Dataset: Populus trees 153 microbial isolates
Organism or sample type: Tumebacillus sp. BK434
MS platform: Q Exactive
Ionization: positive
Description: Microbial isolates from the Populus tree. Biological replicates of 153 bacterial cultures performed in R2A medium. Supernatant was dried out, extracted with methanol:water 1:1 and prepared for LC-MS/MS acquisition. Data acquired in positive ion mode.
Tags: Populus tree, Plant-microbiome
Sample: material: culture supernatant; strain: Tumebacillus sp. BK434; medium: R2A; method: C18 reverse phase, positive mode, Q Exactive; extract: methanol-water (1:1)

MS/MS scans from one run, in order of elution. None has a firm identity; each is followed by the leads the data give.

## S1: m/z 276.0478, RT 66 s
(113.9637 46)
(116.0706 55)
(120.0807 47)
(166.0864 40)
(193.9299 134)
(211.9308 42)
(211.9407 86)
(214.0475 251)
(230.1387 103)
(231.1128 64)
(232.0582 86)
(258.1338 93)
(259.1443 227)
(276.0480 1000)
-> Composition C11H11NNaO6+; not identified further. This ion alone may not settle the call.

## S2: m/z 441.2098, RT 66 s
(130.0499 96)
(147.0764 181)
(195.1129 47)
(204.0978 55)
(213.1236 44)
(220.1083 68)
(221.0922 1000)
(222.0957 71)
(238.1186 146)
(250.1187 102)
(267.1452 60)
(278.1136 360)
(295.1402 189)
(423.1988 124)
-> Neutral losses: H2O to 423.1988. Formula candidates: C18H29N6O7+ (100% of fragment height). The first would be C18H28N6O7 as [M+H]+. If C18H29N6O7+: main product ions: 423.1988 C18H27N6O6+, 295.1402 C13H19N4O4+, 278.1136 C13H16N3O4+, 267.1452 C12H19N4O3+, 250.1187 C12H16N3O3+, 238.1186 C11H16N3O3+, 221.0922 C11H13N2O3+, 220.1083 C11H14N3O2+, 213.1236 C10H17N2O3+, 204.0978 C7H14N3O4+, 195.1129 C10H15N2O2+, 147.0764 C5H11N2O3+, 130.0499 C5H8NO3+. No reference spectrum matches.

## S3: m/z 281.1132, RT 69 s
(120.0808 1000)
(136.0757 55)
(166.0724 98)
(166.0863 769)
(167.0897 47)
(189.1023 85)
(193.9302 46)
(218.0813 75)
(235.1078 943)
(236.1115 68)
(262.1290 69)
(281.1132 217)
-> Likely Asp-Phe, NC(CC(=O)O)C(=O)NC(Cc1ccccc1)C(=O)O or a close isomer (C13H16N2O5, [M+H]+). Confidence 0.84.
Chance of each structure for C13H16N2O5 [M+H]+: beta-aspartyl-phenylalanine, NC(CC(=O)NC(Cc1ccccc1)C(=O)O)C(=O)O: 0.30; Asp-Phe, NC(CC(=O)O)C(=O)NC(Cc1ccccc1)C(=O)O: 0.15; not listed: 0.55
Peak formulas, by exact mass: m/z 120.0808 C8H10N+; m/z 136.0757 C8H10NO+; m/z 166.0863 C9H12NO2+; m/z 189.1023 C11H13N2O+ (C2H4O4 lost); m/z 218.0813 C12H12NO3+ (CH5NO2 lost); m/z 235.1078 C12H15N2O3+ (CH2O2 lost); m/z 281.1132 C13H17N2O5+ precursor

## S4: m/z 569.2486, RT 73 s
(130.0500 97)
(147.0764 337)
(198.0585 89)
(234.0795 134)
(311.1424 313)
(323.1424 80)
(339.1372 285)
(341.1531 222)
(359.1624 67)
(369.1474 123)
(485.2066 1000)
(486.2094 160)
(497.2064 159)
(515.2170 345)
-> Neutral losses: 3 H2O to 515.2170. Low-mass fragments fit 147.0764 C5H11N2O3+, 130.0500 C5H8NO3+. Formula: undetermined. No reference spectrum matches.

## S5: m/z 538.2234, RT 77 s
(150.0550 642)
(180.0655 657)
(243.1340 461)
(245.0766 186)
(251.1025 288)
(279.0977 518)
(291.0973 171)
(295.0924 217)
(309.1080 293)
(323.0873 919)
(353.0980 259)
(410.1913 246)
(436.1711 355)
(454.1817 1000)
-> Formula: undetermined. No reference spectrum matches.

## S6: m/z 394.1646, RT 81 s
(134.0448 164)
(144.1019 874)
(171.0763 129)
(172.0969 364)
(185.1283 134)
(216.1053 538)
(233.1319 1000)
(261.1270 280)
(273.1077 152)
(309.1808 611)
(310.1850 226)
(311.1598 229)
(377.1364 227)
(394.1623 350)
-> Likely formula C15H27N3O7S ([M+H]+, ion C15H28N3O7S+). Confidence 0.83.
Peak formulas, by exact mass: m/z 134.0448 C4H8NO4+; m/z 144.1019 C7H14NO2+; m/z 171.0763 C7H11N2O3+; m/z 172.0969 C8H14NO3+; m/z 185.1283 C9H17N2O2+; m/z 216.1053 C10H18NO2S+; m/z 233.1319 C10H21N2O2S+; m/z 261.1270 C11H21N2O3S+; m/z 273.1077 C11H17N2O6+; m/z 311.1598 C15H23N2O5+ (H5NO2S lost); m/z 394.1623 C15H28N3O7S+ precursor

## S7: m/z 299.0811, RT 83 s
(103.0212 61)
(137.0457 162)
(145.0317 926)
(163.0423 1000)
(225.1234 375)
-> Tentatively 5'-Methylthioinosine, CSCC1OC(n2cnc3c(=O)[nH]cnc32)C(O)C1O or a related isomer (C11H14N4O4S, [M+H]+). Confidence 0.64.
Chance of each structure for C11H14N4O4S [M+H]+: 5'-Methylthioinosine, CSCC1OC(n2cnc3c(=O)[nH]cnc32)C(O)C1O: 0.26; CSC1OC(Cn2cnc3c(=O)[nH]cnc32)C(O)C1O: 0.04; CSC1C(O)C(CO)OC1n1cnc2c(=O)[nH]cnc21: 0.03; not listed: 0.67
Peak formulas, by exact mass: m/z 103.0212 C4H7OS+; m/z 137.0457 C5H5N4O+; m/z 145.0317 C6H9O2S+; m/z 163.0423 C6H11O3S+

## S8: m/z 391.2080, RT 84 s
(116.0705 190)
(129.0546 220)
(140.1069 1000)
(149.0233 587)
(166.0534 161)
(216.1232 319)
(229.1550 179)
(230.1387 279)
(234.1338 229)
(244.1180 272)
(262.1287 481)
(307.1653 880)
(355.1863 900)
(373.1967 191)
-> Likely formula C17H30N2O8 ([M+H]+, ion C17H31N2O8+). Likely class: Carboxylic acids and derivatives. This scan alone may not settle the call. Confidence 0.90.
Chance of each structure for C17H30N2O8 [M+H]+: CC(C)CC(NCC(=O)C(O)C(O)C(O)CO)C(=O)N1CCCC1C(=O)O (in silico): 0.13; not listed: 0.87
Peak formulas, by exact mass: m/z 116.0705 C5H10NO2+; m/z 129.0546 C6H9O3+; m/z 140.1069 C8H14NO+; m/z 149.0233 C8H5O3+; m/z 166.0534 C11H6N2+•; m/z 216.1232 C10H18NO4+; m/z 229.1550 C11H21N2O3+; m/z 230.1387 C11H20NO4+; m/z 234.1338 C10H20NO5+; m/z 244.1180 C11H18NO5+; m/z 262.1287 C11H20NO6+; m/z 307.1653 C16H23N2O4+ (CH8O4 lost); m/z 355.1863 C17H27N2O6+ (2 H2O lost); m/z 373.1967 C17H29N2O7+ (H2O lost)

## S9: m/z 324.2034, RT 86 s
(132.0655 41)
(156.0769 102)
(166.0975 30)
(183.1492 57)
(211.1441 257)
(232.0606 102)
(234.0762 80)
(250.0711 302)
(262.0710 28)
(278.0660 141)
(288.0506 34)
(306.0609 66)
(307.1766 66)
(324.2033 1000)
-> Neutral losses: NH3 to 307.1766. Low-mass fragments fit 166.0975 C8H12N3O+, 156.0769 C6H10N3O2+, 132.0655 C5H10NO3+. Formula: undetermined. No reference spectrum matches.

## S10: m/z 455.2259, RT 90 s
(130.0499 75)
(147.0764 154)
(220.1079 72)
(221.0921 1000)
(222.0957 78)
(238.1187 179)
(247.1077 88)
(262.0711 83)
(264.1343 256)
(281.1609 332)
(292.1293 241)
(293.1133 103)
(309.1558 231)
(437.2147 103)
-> Neutral losses: H2O to 437.2147. Low-mass fragments fit 147.0764 C5H11N2O3+, 130.0499 C5H8NO3+. Formula candidates: C19H31N6O7+ (100% of fragment height). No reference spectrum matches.

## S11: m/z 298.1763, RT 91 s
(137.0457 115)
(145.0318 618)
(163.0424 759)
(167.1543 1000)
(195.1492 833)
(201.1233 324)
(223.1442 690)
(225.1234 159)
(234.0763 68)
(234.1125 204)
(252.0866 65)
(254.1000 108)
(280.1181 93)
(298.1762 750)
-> Ion formula probably C14H24N3O4+. Confidence 0.52.
Peak formulas, by exact mass: m/z 167.1543 C10H19N2+; m/z 195.1492 C11H19N2O+; m/z 201.1233 C9H17N2O3+ (C5H7NO lost); m/z 223.1442 C12H19N2O2+ (C2H5NO2 lost); m/z 225.1234 C11H17N2O3+ (C3H7NO lost); m/z 234.1125 C13H16NO3+ (CH8N2O lost); m/z 298.1762 C14H24N3O4+ precursor

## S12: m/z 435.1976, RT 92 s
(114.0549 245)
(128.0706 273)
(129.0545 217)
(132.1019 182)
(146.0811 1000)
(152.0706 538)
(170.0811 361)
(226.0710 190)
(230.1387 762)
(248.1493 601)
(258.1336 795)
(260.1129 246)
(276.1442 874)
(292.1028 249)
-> Ion formula probably C18H31N2O10+. This scan alone may not settle the call. Confidence 0.64.
Peak formulas, by exact mass: m/z 114.0549 C5H8NO2+; m/z 128.0706 C6H10NO2+; m/z 129.0545 C6H9O3+; m/z 132.1019 C6H14NO2+; m/z 146.0811 C6H12NO3+; m/z 152.0706 C8H10NO2+; m/z 170.0811 C8H12NO3+; m/z 226.0710 C10H12NO5+; m/z 230.1387 C11H20NO4+; m/z 248.1493 C11H22NO5+; m/z 258.1336 C12H20NO5+; m/z 260.1129 C11H18NO6+; m/z 276.1442 C12H22NO6+; m/z 292.1028 C11H18NO8+

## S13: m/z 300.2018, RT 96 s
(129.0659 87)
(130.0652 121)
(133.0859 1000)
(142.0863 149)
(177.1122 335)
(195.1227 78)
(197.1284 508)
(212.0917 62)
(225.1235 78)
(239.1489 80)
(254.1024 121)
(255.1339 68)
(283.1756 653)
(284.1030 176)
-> Tentatively Hexaethylene glycol, OCCOCCOCCOCCOCCOCCO or a related isomer (C12H26O7, [M+NH4]+). Confidence 0.70.
Chance of each structure for C12H26O7 [M+NH4]+: Hexaethylene glycol, OCCOCCOCCOCCOCCOCCO: 0.47; not listed: 0.53
Peak formulas, by exact mass: m/z 133.0859 C6H13O3+; m/z 195.1227 C8H19O5+; m/z 239.1489 C10H23O6+ (C2H7NO lost); m/z 283.1756 C12H27O7+ (NH3 lost)

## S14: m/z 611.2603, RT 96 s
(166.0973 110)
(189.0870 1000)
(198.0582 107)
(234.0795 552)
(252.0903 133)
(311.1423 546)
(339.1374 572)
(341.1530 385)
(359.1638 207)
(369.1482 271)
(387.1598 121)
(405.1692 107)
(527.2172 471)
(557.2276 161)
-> Neutral losses: 3 H2O to 557.2276. Low-mass fragments fit 166.0973 C8H12N3O+. Formula candidates: C32H39N2O10+ (93% of fragment height). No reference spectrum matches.

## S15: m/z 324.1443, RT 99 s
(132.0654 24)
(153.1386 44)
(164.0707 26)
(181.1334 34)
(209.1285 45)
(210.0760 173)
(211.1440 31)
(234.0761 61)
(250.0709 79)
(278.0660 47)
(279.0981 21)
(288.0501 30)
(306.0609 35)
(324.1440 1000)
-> Ion formula probably C16H22NO6+. This spectrum alone may not be enough to confirm it. Confidence 0.71.
Peak formulas, by exact mass: m/z 132.0654 C5H10NO3+; m/z 164.0707 C9H10NO2+; m/z 210.0760 C10H12NO4+; m/z 234.0761 C12H12NO4+ (C4H10O2 lost); m/z 250.0709 C12H12NO5+ (C4H10O lost); m/z 324.1440 C16H22NO6+ precursor

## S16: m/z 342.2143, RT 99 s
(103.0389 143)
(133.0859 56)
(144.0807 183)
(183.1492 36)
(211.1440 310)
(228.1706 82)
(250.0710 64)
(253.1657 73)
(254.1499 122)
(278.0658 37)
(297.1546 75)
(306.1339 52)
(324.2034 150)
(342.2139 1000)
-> Composition C15H28N5O4+; not identified further. This scan alone may not settle the call. Confidence 0.93.
Peak formulas, by exact mass: m/z 103.0389 C4H7O3+; m/z 144.0807 C10H10N+; m/z 183.1492 C10H19N2O+; m/z 211.1440 C11H19N2O2+; m/z 228.1706 C11H22N3O2+; m/z 253.1657 C12H21N4O2+ (C3H7NO2 lost); m/z 254.1499 C12H20N3O3+ (C3H8N2O lost); m/z 324.2034 C15H26N5O3+ (H2O lost); m/z 342.2139 C15H28N5O4+ precursor

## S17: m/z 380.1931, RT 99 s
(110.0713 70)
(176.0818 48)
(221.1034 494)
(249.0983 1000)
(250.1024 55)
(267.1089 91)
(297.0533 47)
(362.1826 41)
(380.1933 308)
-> Likely formula C17H25N5O5 ([M+H]+, ion C17H26N5O5+). Likely class: Polypeptides. Confidence 0.87.
Peak formulas, by exact mass: m/z 110.0713 C5H8N3+; m/z 176.0818 C9H10N3O+; m/z 221.1034 C10H13N4O2+; m/z 249.0983 C11H13N4O3+; m/z 267.1089 C11H15N4O4+; m/z 362.1826 C17H24N5O4+ (H2O lost); m/z 380.1933 C17H26N5O5+ precursor

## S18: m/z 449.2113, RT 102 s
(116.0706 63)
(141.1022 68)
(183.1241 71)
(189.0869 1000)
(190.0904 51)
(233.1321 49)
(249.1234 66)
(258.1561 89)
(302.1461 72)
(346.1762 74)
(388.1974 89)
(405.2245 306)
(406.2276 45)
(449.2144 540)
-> Low-mass fragments fit 141.1022 C7H13N2O+, 116.0706 C5H10NO2+. Formula: undetermined. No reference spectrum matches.

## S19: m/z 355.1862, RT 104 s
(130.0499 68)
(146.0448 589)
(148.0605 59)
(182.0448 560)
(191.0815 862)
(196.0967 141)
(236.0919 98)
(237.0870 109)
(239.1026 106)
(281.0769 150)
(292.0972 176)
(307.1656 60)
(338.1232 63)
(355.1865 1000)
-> Ion formula probably C17H27N2O6+. This scan alone may not settle the call. Confidence 0.76.
Peak formulas, by exact mass: m/z 130.0499 C5H8NO3+; m/z 146.0448 C5H8NO4+; m/z 148.0605 C5H10NO4+; m/z 182.0448 C8H8NO4+; m/z 191.0815 C10H11N2O2+; m/z 196.0967 C10H14NO3+; m/z 236.0919 C12H14NO4+; m/z 237.0870 C11H13N2O4+; m/z 239.1026 C11H15N2O4+; m/z 307.1656 C16H23N2O4+ (CH4O2 lost); m/z 355.1865 C17H27N2O6+ precursor

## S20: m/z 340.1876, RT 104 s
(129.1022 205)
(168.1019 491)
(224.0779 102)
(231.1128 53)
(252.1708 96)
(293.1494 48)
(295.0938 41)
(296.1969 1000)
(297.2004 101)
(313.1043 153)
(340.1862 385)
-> Neutral losses: CO2 to 296.1969. Formula candidates: C16H26N3O5+ (68% of fragment height). The first would be C16H25N3O5 as [M+H]+. If C16H26N3O5+: main product ions: 296.1969 C15H26N3O3+, 293.1494 C15H21N2O4+, 252.1708 C13H22N3O2+, 231.1128 C13H15N2O2+, 168.1019 C9H14NO2+, 129.1022 C6H13N2O+. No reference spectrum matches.

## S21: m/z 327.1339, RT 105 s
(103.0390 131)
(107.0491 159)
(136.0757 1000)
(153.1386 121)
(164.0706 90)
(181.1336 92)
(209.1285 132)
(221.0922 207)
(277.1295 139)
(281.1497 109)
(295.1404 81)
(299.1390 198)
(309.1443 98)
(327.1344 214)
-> Tentatively O=C1NC(Cc2ccc(O)cc2)C(=O)NC1Cc1ccc(O)cc1 or a related isomer (C18H18N2O4, [M+H]+). Confidence 0.64.
Chance of each structure for C18H18N2O4 [M+H]+: O=C1NC(Cc2ccc(O)cc2)C(=O)NC1Cc1ccc(O)cc1: 0.64; not listed: 0.36
Peak formulas, by exact mass: m/z 103.0390 C4H7O3+; m/z 107.0491 C7H7O+; m/z 136.0757 C8H10NO+; m/z 164.0706 C9H10NO2+; m/z 221.0922 C11H13N2O3+; m/z 299.1390 C17H19N2O3+ (CO lost); m/z 327.1344 C18H19N2O4+ precursor

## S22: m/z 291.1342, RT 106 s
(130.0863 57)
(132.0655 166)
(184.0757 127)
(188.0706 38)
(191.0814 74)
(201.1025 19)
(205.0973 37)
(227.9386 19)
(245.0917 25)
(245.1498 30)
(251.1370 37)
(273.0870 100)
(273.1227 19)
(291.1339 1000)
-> Neutral losses: H2O to 273.1227, C2H6O to 245.0917. Low-mass fragments fit 132.0655 C5H10NO3+, 130.0863 C6H12NO2+. Formula: undetermined. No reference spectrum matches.

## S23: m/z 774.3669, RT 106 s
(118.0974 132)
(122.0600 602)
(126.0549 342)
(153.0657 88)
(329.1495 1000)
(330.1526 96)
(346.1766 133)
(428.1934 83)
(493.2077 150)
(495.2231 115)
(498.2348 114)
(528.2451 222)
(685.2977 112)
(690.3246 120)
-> Low-mass fragments fit 153.0657 C7H9N2O2+, 126.0549 C6H8NO2+, 122.0600 C7H8NO+, 118.0974 C4H12N3O+. Formula: undetermined. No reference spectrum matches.

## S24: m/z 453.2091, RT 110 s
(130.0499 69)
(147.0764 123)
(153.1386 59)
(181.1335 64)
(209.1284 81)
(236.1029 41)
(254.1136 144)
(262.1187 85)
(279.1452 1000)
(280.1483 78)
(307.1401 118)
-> Low-mass fragments fit 153.1386 C9H17N2+, 147.0764 C5H11N2O3+, 130.0499 C5H8NO3+. Formula candidates: C19H29N6O7+ (100% of fragment height). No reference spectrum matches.

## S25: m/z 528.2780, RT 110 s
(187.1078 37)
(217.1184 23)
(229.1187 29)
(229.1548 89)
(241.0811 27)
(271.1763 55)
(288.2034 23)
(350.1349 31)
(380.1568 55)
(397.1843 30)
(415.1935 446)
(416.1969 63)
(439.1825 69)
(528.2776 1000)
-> Likely formula C22H37N7O8 ([M+H]+, ion C22H38N7O8+). Confidence 0.76.
Peak formulas, by exact mass: m/z 187.1078 C8H15N2O3+; m/z 217.1184 C9H17N2O4+; m/z 229.1187 C10H17N2O4+; m/z 229.1548 C11H21N2O3+; m/z 271.1763 C12H23N4O3+; m/z 288.2034 C12H26N5O3+; m/z 350.1349 C16H20N3O6+; m/z 380.1568 C16H22N5O6+; m/z 397.1843 C16H25N6O6+; m/z 415.1935 C16H27N6O7+; m/z 439.1825 C19H27N4O8+ (C3H11N3 lost); m/z 528.2776 C22H38N7O8+ precursor

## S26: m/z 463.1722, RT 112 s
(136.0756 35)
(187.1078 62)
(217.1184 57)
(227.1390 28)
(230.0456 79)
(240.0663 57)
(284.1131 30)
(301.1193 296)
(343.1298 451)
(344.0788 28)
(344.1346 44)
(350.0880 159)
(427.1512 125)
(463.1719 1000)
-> Ion formula probably C17H32N2NaO9S+. This ion alone may not settle the call. Confidence 0.81.
Peak formulas, by exact mass: m/z 136.0756 C8H10NO+; m/z 187.1078 C8H15N2O3+; m/z 217.1184 C9H17N2O4+; m/z 227.1390 C11H19N2O3+; m/z 301.1193 C11H22N2NaO4S+; m/z 343.1298 C13H24N2NaO5S+; m/z 350.0880 C11H21NNaO8S+; m/z 463.1719 C17H32N2NaO9S+ precursor

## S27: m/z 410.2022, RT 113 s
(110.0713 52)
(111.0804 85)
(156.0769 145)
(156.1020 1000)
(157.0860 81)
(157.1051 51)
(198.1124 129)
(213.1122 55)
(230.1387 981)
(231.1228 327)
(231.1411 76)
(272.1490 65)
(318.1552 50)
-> Neutral losses: C6H12O6 to 230.1387. Low-mass fragments fit 157.0860 C8H13O3+, 156.1020 C8H14NO2+, 156.0769 C6H10N3O2+, 111.0804 C7H11O+, 110.0713 C5H8N3+. Formula candidates: C18H28N5O6+ (90% of fragment height). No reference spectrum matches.

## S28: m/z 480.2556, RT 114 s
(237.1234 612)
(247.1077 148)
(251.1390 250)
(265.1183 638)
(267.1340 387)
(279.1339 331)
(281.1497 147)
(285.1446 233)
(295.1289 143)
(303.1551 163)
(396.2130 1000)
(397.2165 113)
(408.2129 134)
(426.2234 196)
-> Neutral losses: 3 H2O to 426.2234. Formula: undetermined. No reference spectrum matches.

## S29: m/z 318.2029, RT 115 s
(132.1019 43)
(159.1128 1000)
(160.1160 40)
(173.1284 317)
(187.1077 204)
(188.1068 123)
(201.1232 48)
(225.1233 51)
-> Likely formula C14H27N3O5 ([M+H]+, ion C14H28N3O5+). Likely class: Carboxylic acids and derivatives. Confidence 1.00.
Chance of each structure for C14H27N3O5 [M+H]+: Ser-Val-Leu, CC(C)CC(NC(=O)C(NC(=O)C(N)CO)C(C)C)C(=O)O: 0.25; Ser-Val-Ile, CCC(C)C(NC(=O)C(NC(=O)C(N)CO)C(C)C)C(=O)O: 0.12; not listed: 0.63
Peak formulas, by exact mass: m/z 132.1019 C6H14NO2+; m/z 159.1128 C7H15N2O2+; m/z 173.1284 C8H17N2O2+; m/z 187.1077 C8H15N2O3+; m/z 188.1068 C12H14NO+; m/z 201.1232 C9H17N2O3+; m/z 225.1233 C11H17N2O3+ (C3H11NO2 lost)
